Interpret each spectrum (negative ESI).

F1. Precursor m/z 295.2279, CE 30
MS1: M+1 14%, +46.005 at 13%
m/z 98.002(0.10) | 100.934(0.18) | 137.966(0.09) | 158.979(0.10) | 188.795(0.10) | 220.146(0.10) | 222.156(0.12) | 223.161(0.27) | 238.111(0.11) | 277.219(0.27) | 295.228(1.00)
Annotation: Best ion formula, uncertain: C18H31O3-. May be an in-source fragment. Retention time: 13.4 min.

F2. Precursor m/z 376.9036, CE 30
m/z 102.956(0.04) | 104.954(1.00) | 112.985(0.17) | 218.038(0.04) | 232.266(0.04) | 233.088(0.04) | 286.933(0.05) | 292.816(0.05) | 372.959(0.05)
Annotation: Likely inorganic or metal-containing ion. The spectrum may be mixed. Retention time: 13.4 min.

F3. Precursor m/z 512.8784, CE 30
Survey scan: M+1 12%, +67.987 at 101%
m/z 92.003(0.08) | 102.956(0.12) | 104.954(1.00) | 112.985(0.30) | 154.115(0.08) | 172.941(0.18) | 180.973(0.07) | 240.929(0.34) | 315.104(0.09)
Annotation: Likely inorganic or metal-containing ion. Retention time: 13.4 min.

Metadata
Organism: Helicoverpa armigera
Instrument: Thermo Fusion Tribrid Orbitrap
Treatment: artificial diet (control)
Method: negative mode
Medium: artificial diet
Time: mid response (12-24 h)
Material: whole larvae
This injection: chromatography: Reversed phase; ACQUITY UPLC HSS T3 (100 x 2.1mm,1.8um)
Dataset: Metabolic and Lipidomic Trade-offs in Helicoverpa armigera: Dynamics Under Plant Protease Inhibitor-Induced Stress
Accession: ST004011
